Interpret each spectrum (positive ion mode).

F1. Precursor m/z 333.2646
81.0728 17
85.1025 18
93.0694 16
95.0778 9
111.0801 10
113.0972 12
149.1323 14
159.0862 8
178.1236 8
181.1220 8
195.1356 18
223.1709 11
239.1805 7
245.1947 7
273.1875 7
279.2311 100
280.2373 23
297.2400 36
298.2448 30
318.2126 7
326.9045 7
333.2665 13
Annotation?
The ion is C18H37O5+. This scan alone may not settle the call. Elutes at 5.0 min.

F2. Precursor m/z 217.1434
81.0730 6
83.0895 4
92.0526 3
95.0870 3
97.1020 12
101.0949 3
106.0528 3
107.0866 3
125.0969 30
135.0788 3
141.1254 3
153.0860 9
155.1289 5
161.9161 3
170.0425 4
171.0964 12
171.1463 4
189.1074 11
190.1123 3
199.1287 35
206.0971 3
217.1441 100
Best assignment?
Likely formula C11H20O4 ([M+H]+, ion C11H21O4+). Elutes at 5.0 min.

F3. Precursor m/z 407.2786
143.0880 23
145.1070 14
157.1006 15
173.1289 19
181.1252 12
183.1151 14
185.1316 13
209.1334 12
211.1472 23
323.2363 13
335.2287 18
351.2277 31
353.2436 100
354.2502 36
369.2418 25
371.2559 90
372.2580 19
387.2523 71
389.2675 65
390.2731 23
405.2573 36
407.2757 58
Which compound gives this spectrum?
Losses from the precursor: H2O to 389.2675. By mass alone: 173.1289 C8H17N2O2+. Elutes at 5.0 min.

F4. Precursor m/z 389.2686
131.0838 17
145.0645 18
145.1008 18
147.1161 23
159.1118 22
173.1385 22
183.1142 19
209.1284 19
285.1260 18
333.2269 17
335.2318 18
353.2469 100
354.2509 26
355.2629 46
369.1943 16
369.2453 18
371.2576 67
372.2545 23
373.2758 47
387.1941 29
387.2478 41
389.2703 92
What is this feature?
The ion is C24H37O4+. Elutes at 5.0 min.

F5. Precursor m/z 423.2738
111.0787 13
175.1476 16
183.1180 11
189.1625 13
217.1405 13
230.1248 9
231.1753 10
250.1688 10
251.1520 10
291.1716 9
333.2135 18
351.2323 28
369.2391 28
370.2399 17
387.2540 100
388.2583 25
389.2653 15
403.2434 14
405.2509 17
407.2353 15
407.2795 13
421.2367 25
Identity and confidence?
Likely formula C24H38O6 ([M+H]+, ion C24H39O6+). Elutes at 5.0 min.

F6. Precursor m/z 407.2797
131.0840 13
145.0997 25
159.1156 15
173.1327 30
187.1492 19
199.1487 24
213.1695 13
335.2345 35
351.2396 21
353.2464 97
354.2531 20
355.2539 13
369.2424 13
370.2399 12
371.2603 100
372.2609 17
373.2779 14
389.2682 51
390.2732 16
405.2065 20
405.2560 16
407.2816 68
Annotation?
Likely formula C24H38O5 ([M+H]+, ion C24H39O5+). Elutes at 5.1 min.

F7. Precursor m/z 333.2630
81.0708 8 C6H9+
109.1014 11 C8H13+
121.1069 11
123.1179 18 C9H15+
132.0943 7
135.1160 9 C10H15+
137.1298 9
141.1278 11 C9H17O+
185.1182 7
209.1535 16
236.0811 7
243.2064 8
260.1412 7
266.2427 6
279.1981 8
279.2313 100 C18H31O2+ loss of 3 H2O
281.1924 8
291.0836 7
297.2391 58
298.2426 11
299.2017 16
315.2613 8
What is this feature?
Ion formula probably C18H37O5+. Confidence 0.77. Elutes at 5.1 min.
Ranked candidates for C18H36O5 [M+H]+: 0.15 Isophloionolic acid, O=C(O)CCCCCCCC(O)C(O)CCCCCCCCO; 0.05 9,10,12-trihydroxyoctadecanoic acid, CCCCCCC(O)CC(O)C(O)CCCCCCCC(=O)O; 0.04 9,10,13-trihydroxystearic acid, CCCCCC(O)CCC(O)C(O)CCCCCCCC(=O)O; 0.03 9,11,12-trihydroxyoctadecanoic acid, CCCCCCC(O)C(O)CC(O)CCCCCCCC(=O)O; 0.73 none of these

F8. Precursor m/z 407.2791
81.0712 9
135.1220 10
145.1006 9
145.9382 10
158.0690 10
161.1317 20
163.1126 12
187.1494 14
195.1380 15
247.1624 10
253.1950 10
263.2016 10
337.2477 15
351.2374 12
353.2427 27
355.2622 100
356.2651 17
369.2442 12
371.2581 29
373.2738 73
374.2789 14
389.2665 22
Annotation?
The ion is C24H39O5+. Elutes at 5.1 min.

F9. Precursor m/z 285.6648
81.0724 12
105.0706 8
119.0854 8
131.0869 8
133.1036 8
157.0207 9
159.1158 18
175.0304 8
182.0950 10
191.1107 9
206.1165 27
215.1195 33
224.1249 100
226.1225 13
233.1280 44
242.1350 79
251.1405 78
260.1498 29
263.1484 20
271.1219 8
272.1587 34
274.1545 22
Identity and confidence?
No confident match or formula. Elutes at 5.1 min.

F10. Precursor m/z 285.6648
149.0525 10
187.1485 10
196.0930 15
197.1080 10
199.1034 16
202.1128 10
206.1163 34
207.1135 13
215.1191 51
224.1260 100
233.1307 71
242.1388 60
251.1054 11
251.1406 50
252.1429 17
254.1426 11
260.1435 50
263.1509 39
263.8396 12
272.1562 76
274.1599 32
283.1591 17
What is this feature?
No annotation. Elutes at 5.1 min.

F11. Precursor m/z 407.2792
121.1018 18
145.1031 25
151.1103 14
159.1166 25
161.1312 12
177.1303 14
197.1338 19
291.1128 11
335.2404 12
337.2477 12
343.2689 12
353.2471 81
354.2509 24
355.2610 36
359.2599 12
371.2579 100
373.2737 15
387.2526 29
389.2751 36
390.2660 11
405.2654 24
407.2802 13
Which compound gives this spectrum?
The ion is C24H39O5+. Elutes at 5.1 min.

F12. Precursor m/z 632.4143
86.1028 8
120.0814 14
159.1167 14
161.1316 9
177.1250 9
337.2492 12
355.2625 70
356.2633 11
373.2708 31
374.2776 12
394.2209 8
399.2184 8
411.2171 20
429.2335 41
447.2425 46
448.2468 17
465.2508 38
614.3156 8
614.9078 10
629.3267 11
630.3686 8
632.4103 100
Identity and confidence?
By mass alone: 159.1167 C12H15+, 120.0814 C8H10N+. Commonly read as 120.0814 (phenylalanine immonium), though other structures fit. Elutes at 5.2 min.

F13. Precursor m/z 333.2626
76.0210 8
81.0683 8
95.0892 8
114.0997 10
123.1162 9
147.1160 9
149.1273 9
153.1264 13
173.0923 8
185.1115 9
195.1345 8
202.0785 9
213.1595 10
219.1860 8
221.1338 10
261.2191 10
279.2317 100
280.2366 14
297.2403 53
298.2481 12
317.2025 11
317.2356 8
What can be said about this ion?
The ion is C18H37O5+. Elutes at 5.2 min.

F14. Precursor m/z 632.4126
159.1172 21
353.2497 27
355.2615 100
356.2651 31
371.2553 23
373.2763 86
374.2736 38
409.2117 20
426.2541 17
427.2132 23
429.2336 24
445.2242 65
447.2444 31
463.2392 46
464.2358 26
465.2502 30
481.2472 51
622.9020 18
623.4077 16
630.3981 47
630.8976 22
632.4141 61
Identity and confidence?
Ion formula probably C36H58NO8+. This scan alone may not settle the call. Elutes at 5.2 min.

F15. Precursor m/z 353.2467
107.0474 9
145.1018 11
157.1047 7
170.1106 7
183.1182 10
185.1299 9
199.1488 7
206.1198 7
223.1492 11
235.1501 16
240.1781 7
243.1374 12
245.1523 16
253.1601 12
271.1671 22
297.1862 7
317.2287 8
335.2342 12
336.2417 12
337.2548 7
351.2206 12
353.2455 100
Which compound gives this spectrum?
By mass alone: 145.1018 C11H13+. Elutes at 5.3 min.

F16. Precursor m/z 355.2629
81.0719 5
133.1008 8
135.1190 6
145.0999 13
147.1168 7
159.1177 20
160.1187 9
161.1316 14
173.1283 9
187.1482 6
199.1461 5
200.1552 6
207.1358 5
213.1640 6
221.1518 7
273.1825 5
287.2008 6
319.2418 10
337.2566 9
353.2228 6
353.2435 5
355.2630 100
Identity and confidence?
The ion is C24H35O2+. Possibly formed in the source. Elutes at 5.3 min.

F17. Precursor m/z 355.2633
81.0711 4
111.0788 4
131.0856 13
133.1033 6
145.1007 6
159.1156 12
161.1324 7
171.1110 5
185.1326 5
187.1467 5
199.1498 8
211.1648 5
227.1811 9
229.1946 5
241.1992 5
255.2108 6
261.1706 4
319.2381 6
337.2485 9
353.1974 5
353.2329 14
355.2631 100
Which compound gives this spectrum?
The ion is C24H35O2+. Possibly formed in the source. Elutes at 5.4 min.

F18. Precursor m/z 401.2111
99.0254 6 C5H7S+
133.1033 7
139.0224 5
145.0583 19
162.0206 7
179.0499 5 C13H7O+
222.1852 97 C14H24NO+
223.1877 16
239.1492 8
240.1527 5
240.1939 12
262.1803 24 C16H24NO2+
280.1729 42 C16H26NOS+
281.1774 8
308.1679 100 C17H26NO2S+ loss of C2H7NO3
309.1690 15
366.1715 6
367.1692 5 C18H27N2O4S+ loss of CH6O
383.1983 53
384.2041 9
399.3320 6
401.2107 88 precursor
Best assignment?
Likely formula C19H32N2O5S ([M+H]+, ion C19H33N2O5S+). Confidence 0.79. Elutes at 5.4 min.

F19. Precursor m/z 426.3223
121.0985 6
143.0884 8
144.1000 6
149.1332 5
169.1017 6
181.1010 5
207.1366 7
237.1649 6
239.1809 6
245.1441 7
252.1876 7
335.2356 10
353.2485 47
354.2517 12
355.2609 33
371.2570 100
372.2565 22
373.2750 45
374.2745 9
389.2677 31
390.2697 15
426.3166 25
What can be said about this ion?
Ion formula probably C24H44NO5+. This scan alone may not settle the call. Some main peaks are unassigned, so the spectrum may be mixed. Elutes at 5.4 min.

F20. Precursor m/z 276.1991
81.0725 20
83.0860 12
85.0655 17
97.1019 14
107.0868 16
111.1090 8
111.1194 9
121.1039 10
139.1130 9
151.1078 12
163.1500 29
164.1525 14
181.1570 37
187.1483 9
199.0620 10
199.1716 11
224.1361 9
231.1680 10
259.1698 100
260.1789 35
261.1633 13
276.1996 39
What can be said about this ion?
By mass alone: 151.1078 C5H15N2O3+, 97.1019 C7H13+, 85.0655 C5H9O+, 83.0860 C6H11+. Elutes at 5.4 min.

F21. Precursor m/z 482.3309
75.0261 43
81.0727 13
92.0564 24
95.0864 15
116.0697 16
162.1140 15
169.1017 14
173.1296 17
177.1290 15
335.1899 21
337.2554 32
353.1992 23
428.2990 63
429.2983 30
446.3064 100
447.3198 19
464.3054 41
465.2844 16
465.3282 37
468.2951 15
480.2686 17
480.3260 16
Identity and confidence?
Losses from the precursor: 3 H2O to 428.2990. By mass alone: 169.1017 C13H13+, 95.0864 C7H11+. Elutes at 5.4 min.

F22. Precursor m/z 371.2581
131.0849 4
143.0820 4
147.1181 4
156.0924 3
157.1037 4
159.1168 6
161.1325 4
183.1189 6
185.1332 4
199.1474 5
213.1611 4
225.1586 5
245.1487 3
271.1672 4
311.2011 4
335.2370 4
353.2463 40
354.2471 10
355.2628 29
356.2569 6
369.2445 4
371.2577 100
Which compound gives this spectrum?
Likely formula C24H38O5 ([M+H-2H2O]+, ion C24H35O3+). Elutes at 5.4 min.

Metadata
Organism: Mus musculus
Acquired on: maXis
Preparation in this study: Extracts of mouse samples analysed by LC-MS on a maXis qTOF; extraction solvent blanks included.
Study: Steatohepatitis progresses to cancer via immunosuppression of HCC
